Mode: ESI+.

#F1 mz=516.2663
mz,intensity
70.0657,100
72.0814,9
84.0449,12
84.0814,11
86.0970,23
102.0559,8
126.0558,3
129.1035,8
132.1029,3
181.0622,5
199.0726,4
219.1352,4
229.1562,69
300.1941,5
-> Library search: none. No formula scored well. Small ions: 129.1035 C6H13N2O+, 102.0559 C4H8NO2+, 86.0970 C5H12N+, 84.0814 C5H10N+, 84.0449 C4H6NO+, 72.0814 C4H10N+, 70.0657 C4H8N+. Often a marker: 86.0970 (leucine or isoleucine immonium), 70.0657 (proline immonium); isomers are possible. Eluted at 3.7 min.

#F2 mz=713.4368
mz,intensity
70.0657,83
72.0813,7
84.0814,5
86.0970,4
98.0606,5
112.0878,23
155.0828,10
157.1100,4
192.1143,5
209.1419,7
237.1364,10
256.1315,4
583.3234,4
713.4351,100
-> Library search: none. No formula scored well. Small ions: 157.1100 C6H13N4O+, 155.0828 C7H11N2O2+, 112.0878 C5H10N3+, 98.0606 C5H8NO+, 84.0814 C5H10N+, 72.0813 C4H10N+, 70.0657 C4H8N+. Often a marker: 70.0657 (proline immonium); isomers are possible. Eluted at 3.7 min.

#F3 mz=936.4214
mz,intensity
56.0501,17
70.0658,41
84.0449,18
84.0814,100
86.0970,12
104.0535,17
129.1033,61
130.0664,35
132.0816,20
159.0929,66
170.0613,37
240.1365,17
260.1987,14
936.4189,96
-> Ion C41H62N9O14S+, likely [M+H]+ of C41H61N9O14S; structure open. Eluted at 3.9 min.
Annotated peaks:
  56.0501: C3H6N+
  70.0658: C4H8N+
  84.0449: C4H6NO+
  84.0814: C5H10N+
  86.0970: C5H12N+
  104.0535: C4H10NS+
  129.1033: C6H13N2O+
  130.0664: C9H8N+
  132.0816: C9H10N+
  159.0929: C10H11N2+
  260.1987: C12H26N3O3+
  936.4189: precursor

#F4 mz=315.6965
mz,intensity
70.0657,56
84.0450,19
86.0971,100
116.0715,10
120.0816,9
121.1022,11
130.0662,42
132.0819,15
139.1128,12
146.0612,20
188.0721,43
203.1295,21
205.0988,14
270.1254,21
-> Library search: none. No formula scored well. Small ions: 86.0971 C5H12N+, 84.0450 C4H6NO+, 70.0657 C4H8N+. Often a marker: 86.0971 (leucine or isoleucine immonium), 84.0450 (glutamate or glutamine fragment), 70.0657 (proline immonium); isomers are possible. Eluted at 4.1 min.

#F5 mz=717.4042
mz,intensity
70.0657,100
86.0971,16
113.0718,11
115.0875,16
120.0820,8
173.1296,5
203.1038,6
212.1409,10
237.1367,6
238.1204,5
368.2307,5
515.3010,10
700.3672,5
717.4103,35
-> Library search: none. No formula scored well. Small ions: 173.1296 C8H17N2O2+, 120.0820 C8H10N+, 115.0875 C5H11N2O+, 113.0718 C5H9N2O+, 86.0971 C5H12N+, 70.0657 C4H8N+. Often a marker: 86.0971 (leucine or isoleucine immonium), 70.0657 (proline immonium); isomers are possible. Eluted at 4.2 min.

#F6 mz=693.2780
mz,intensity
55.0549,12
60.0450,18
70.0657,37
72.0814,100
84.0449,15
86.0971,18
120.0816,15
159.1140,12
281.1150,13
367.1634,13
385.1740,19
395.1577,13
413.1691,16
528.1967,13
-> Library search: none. Candidate ion formulas, none certain: C30H41N6O13+ (93% of fragment height). Small ions: 159.1140 C7H15N2O2+, 120.0816 C8H10N+, 86.0971 C5H12N+, 84.0449 C4H6NO+, 72.0814 C4H10N+, 70.0657 C4H8N+, 60.0450 C2H6NO+, 55.0549 C4H7+. Often a marker: 86.0971 (leucine or isoleucine immonium), 84.0449 (glutamate or glutamine fragment), 70.0657 (proline immonium); isomers are possible. Eluted at 4.2 min.

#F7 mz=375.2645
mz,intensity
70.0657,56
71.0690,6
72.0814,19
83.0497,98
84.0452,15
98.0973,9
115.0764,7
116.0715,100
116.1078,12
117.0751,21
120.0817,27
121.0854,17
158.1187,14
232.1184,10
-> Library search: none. No formula scored well. Small ions: 158.1187 C8H16NO2+, 120.0817 C8H10N+, 116.1078 C6H14NO+, 116.0715 C5H10NO2+, 115.0764 C6H11O2+, 98.0973 C6H12N+, 84.0452 C4H6NO+, 83.0497 C5H7O+, 72.0814 C4H10N+, 70.0657 C4H8N+. Often a marker: 120.0817 (phenylalanine immonium), 84.0452 (glutamate or glutamine fragment), 70.0657 (proline immonium); isomers are possible. Eluted at 4.3 min.

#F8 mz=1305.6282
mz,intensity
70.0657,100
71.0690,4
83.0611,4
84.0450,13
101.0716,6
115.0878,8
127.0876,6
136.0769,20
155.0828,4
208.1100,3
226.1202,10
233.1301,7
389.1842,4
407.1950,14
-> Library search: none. No formula scored well. Small ions: 136.0769 C8H10NO+, 127.0876 C6H11N2O+, 115.0878 C5H11N2O+, 101.0716 C4H9N2O+, 84.0450 C4H6NO+, 70.0657 C4H8N+. Often a marker: 136.0769 (tyrosine immonium), 70.0657 (proline immonium); isomers are possible. Eluted at 4.4 min.

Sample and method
Sample origin: Homo sapiens
Acquired on: Q Exactive
Treatment: before Trikafta
Clinical group: cystic fibrosis
Project: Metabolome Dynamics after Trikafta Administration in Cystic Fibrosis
